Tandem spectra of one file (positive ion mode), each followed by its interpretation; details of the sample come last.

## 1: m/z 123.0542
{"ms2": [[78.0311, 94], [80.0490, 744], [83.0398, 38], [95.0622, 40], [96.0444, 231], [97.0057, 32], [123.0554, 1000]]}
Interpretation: Tentatively Nicotinamide, NC(=O)c1cccnc1 (C6H6N2O, [M+H]+). Likely class: Pyridines and derivatives. Observed at 1.8 min.
Peaks:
  m/z 123.0554 C6H7N2O+ precursor
  m/z 96.0444 C5H6NO+ (loss of HCN)
  m/z 80.0490 C5H6N+ (loss of HNCO)
Chance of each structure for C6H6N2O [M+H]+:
  Nicotinamide, NC(=O)c1cccnc1 (0.64)
  not listed (0.36)

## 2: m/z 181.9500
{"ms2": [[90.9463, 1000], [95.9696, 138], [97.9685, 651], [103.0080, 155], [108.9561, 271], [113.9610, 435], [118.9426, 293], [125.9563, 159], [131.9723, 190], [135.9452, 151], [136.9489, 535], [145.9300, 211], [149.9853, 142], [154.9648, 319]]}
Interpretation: Likely inorganic or metal-containing ion. A better scan would help confirm this. Observed at 2.0 min.

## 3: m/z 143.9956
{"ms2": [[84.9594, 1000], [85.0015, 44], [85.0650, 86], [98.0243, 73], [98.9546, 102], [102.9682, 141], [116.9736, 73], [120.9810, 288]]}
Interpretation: Likely inorganic or metal-containing ion. Observed at 2.0 min.

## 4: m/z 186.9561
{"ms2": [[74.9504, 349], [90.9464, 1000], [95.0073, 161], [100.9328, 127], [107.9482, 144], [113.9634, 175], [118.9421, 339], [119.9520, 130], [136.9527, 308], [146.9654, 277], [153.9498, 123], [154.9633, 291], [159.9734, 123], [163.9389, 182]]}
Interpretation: Likely inorganic or metal-containing ion. A better scan would help confirm this. Observed at 2.1 min.

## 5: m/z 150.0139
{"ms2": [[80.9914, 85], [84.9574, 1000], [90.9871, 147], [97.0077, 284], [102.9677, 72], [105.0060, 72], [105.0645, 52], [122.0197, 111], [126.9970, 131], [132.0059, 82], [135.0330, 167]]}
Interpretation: Likely inorganic or metal-containing ion. A better scan would help confirm this. Observed at 2.1 min.

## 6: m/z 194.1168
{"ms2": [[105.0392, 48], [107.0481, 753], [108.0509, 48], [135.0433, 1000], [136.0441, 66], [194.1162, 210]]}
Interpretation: The ion is C11H16NO2+. A better scan would help confirm this. Observed at 2.2 min.
Peaks:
  m/z 194.1162 C11H16NO2+ precursor
  m/z 135.0433 C8H7O2+ (loss of C3H9N)
  m/z 107.0481 C7H7O+ (loss of C4H9NO)

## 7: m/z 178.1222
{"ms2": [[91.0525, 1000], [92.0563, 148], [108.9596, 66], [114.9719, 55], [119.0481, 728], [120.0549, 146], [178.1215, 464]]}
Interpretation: The ion is C11H16NO+. A better scan would help confirm this. Much of the strong signal is not assigned to this ion. Observed at 2.2 min.

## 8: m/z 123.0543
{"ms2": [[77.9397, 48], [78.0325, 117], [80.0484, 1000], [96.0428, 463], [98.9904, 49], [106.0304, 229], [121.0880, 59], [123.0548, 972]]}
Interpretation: Tentatively Nicotinamide, NC(=O)c1cccnc1 (C6H6N2O, [M+H]+). Likely class: Pyridines and derivatives. Observed at 2.2 min.
Peaks:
  m/z 123.0548 C6H7N2O+ precursor
  m/z 106.0304 C6H4NO+ (loss of NH3)
  m/z 80.0484 C5H6N+ (loss of HNCO)
  m/z 78.0325 C5H4N+ (loss of CH3NO)
Chance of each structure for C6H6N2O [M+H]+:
  Nicotinamide, NC(=O)c1cccnc1 (0.64)
  not listed (0.36)

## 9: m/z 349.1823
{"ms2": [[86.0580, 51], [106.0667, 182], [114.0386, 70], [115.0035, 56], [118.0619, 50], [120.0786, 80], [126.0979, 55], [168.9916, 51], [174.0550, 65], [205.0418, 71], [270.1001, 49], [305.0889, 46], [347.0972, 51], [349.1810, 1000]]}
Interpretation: No confident match or formula. Observed at 2.3 min.

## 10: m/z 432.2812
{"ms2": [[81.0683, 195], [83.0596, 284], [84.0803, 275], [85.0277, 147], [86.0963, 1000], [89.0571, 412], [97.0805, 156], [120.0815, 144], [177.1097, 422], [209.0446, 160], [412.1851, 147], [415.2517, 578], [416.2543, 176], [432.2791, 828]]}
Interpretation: Ion formula probably C18H42NO10+. The call may need more than this one scan. Observed at 2.3 min.

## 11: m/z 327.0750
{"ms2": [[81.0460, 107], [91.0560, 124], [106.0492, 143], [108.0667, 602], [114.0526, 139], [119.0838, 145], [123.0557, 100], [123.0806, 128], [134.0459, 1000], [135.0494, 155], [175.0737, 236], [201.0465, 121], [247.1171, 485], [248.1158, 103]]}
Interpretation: Mass differences fit SO3 to 247.1171. By mass alone: 106.0492 C3H8NO3+, 81.0460 C4H5N2+. Observed at 2.3 min.

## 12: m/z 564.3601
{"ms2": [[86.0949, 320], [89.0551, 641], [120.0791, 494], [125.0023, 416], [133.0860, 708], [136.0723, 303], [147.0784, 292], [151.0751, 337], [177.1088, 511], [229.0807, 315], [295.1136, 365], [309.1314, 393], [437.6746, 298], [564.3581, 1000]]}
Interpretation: Ion formula probably C24H54NO13+. Observed at 2.3 min.

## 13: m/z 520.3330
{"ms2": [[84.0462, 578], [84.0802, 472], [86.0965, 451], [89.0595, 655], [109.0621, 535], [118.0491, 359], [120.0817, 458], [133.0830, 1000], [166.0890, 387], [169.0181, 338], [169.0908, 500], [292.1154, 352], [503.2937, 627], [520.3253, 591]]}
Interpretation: By mass alone: 120.0817 C8H10N+, 118.0491 C4H8NO3+, 89.0595 C4H9O2+, 86.0965 C5H12N+, 84.0802 C5H10N+. Observed at 2.3 min.

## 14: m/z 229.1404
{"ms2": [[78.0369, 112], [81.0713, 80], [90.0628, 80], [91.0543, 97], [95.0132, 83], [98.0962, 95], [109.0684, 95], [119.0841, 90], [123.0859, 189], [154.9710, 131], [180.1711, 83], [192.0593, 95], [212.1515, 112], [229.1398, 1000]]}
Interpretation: By mass alone: 98.0962 C6H12N+, 81.0713 C6H9+. Observed at 2.4 min.

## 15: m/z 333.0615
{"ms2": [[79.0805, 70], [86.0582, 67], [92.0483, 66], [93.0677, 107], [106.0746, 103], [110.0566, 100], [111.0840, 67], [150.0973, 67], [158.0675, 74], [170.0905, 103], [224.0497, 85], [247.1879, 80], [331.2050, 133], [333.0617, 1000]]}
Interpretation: Ion formula probably C12H14N4NaO4S+. This ion alone may not settle the call. Observed at 2.5 min.
Peaks:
  m/z 333.0617 C12H14N4NaO4S+ precursor
  m/z 224.0497 C9H10N3O2S+ (loss of C3H4NNaO2)
  m/z 158.0675 C7H9N3Na+ (loss of C5H5NO4S)

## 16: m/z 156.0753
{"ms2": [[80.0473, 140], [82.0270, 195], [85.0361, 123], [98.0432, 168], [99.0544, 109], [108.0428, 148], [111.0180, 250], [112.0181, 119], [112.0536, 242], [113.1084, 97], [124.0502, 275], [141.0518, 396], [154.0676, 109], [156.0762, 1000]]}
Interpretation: The ion is C6H10N3O2+. A better scan would help confirm this. Observed at 2.5 min.

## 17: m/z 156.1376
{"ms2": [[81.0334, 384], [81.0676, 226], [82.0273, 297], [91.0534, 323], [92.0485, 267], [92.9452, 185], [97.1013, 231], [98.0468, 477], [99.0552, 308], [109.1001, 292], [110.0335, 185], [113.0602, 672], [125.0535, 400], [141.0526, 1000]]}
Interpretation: Ion formula probably C9H18NO+. A better scan would help confirm this. Much of the strong signal is not assigned to this ion. Observed at 2.5 min.

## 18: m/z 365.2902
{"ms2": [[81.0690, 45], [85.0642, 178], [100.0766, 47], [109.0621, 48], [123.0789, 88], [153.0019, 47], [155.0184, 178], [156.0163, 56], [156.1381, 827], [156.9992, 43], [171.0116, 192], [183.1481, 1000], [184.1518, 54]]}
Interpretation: The ion is C20H37N4O2+. A better scan would help confirm this. Observed at 2.5 min.
Peaks:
  m/z 183.1481 C10H19N2O+ (loss of C10H18N2O)
  m/z 156.1381 C9H18NO+
  m/z 100.0766 C5H10NO+
  m/z 85.0642 C5H9O+
  m/z 81.0690 C6H9+

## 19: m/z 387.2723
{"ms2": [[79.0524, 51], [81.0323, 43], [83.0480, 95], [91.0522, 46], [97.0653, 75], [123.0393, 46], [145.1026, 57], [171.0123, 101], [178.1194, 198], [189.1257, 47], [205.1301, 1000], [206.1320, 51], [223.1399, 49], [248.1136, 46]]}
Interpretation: The ion is C20H36N4NaO2+. A better scan would help confirm this. Observed at 2.5 min.
Peaks:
  m/z 223.1399 C10H20N2NaO2+ (loss of C10H16N2)
  m/z 205.1301 C10H18N2NaO+ (loss of C10H18N2O)
  m/z 178.1194 C9H17NNaO+
  m/z 145.1026 C11H13+
  m/z 97.0653 C6H9O+

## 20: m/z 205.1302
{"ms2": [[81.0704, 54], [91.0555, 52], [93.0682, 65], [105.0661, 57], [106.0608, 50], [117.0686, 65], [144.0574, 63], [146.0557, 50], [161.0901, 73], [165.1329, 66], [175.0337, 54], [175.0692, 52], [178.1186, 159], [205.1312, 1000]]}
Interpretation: Mass differences fit HCN to 178.1186, C3H9N to 146.0557. By mass alone: 81.0704 C6H9+. Observed at 2.5 min.

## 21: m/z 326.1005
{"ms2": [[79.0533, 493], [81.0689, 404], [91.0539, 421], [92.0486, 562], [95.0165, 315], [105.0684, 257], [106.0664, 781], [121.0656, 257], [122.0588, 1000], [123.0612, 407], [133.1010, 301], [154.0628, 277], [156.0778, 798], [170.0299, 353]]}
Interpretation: Ion formula probably C13H17N4O4S+. What was isolated is the M+1 isotope of that ion. Observed at 2.6 min.

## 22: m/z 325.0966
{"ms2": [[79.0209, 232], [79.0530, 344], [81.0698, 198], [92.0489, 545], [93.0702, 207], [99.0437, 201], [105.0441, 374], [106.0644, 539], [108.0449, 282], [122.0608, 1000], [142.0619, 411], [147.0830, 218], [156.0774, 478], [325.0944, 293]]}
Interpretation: Ion C13H17N4O4S+, likely [M+H]+ of C13H16N4O4S; structure open. Likely class: Benzene and substituted derivatives. A better scan would help confirm this. Observed at 2.6 min.
Peaks:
  m/z 325.0944 C13H17N4O4S+ precursor
  m/z 156.0774 C6H10N3O2+ (loss of C7H7NO2S)
  m/z 142.0619 C5H8N3O2+ (loss of C8H9NO2S)
  m/z 122.0608 C7H8NO+
  m/z 108.0449 C6H6NO+
  m/z 106.0644 C7H8N+
  m/z 105.0441 C6H5N2+
  m/z 99.0437 C5H7O2+
  m/z 93.0702 C7H9+
  m/z 92.0489 C6H6N+
  m/z 81.0698 C6H9+
  m/z 79.0530 C6H7+
  m/z 79.0209 C2H7OS+
Chance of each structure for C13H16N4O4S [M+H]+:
  CCOc1ncnc(NS(=O)(=O)c2ccc(N)cc2)c1OC (0.16)
  not listed (0.84)

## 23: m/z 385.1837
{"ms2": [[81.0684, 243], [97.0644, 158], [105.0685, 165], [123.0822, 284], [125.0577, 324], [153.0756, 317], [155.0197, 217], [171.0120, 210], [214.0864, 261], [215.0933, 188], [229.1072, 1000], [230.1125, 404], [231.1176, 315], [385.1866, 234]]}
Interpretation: Ion formula probably C17H30NaO8+. This ion alone may not settle the call. Observed at 2.6 min.
Peaks:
  m/z 385.1866 C17H30NaO8+ precursor
  m/z 215.0933 C10H15O5+ (loss of C7H15NaO3)
  m/z 171.0120 C3H7O8+
  m/z 155.0197 C3H7O7+
  m/z 153.0756 C5H13O5+
  m/z 125.0577 C5H10NaO2+
  m/z 97.0644 C6H9O+

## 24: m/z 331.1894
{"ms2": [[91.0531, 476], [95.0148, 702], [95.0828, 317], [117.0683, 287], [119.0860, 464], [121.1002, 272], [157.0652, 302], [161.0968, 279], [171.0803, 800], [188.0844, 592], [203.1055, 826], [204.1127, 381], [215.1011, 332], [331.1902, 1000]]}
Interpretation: Ion formula probably C20H27O4+. Observed at 2.6 min.
Peaks:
  m/z 331.1902 C20H27O4+ precursor
  m/z 203.1055 C13H15O2+ (loss of C7H12O2)
  m/z 171.0803 C12H11O+ (loss of C8H16O3)
  m/z 161.0968 C11H13O+ (loss of C9H14O3)
  m/z 157.0652 C11H9O+ (loss of C9H18O3)
  m/z 121.1002 C9H13+
  m/z 119.0860 C9H11+
  m/z 91.0531 C7H7+

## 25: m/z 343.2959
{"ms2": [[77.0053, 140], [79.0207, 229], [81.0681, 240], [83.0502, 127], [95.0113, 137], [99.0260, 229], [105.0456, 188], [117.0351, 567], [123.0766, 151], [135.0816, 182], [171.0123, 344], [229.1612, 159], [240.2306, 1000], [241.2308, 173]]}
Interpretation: Ion formula probably C19H39N2O3+. Observed at 2.6 min.
Peaks:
  m/z 240.2306 C15H30NO+ (loss of C4H9NO2)
  m/z 135.0816 C9H11O+
  m/z 123.0766 C3H11N2O3+
  m/z 117.0351 C8H5O+
  m/z 105.0456 C6H5N2+
  m/z 95.0113 C5H3O2+
  m/z 83.0502 C5H7O+

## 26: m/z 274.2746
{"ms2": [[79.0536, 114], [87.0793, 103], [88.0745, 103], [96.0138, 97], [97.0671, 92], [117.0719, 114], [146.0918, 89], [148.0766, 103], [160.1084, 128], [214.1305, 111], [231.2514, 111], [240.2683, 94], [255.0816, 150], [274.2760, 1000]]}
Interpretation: Ion formula probably C16H36NO2+. A better scan would help confirm this. Observed at 2.6 min.

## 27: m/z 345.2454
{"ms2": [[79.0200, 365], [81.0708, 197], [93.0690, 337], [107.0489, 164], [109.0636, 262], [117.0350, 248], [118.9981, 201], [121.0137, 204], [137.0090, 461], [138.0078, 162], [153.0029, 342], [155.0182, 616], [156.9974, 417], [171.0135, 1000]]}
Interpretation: Ion formula probably C22H33O3+. A better scan would help confirm this. Much of the strong signal is not assigned to this ion. Observed at 2.6 min.

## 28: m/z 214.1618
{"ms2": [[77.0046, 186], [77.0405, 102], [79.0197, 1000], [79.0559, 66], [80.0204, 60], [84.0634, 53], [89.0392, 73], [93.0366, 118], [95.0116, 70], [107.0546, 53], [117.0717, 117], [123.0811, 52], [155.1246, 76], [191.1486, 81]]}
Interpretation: By mass alone: 89.0392 C7H5+, 79.0559 C6H7+. Observed at 2.7 min.

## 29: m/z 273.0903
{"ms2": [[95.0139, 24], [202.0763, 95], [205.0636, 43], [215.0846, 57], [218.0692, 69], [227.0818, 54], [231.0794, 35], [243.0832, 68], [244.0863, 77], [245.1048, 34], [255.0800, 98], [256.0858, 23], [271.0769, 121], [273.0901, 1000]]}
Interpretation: The ion is C19H13O2+. Observed at 2.7 min.
Peaks:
  m/z 273.0901 C19H13O2+ precursor
  m/z 255.0800 C19H11O+ (loss of H2O)
  m/z 243.0832 C18H11O+ (loss of CH2O)
  m/z 231.0794 C17H11O+ (loss of C2H2O)
  m/z 215.0846 C17H11+ (loss of C2H2O2)
  m/z 205.0636 C15H9O+ (loss of C4H4O)
  m/z 95.0139 C5H3O2+ (loss of C14H10)

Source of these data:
MS platform: maXis
Run type: blank
Title: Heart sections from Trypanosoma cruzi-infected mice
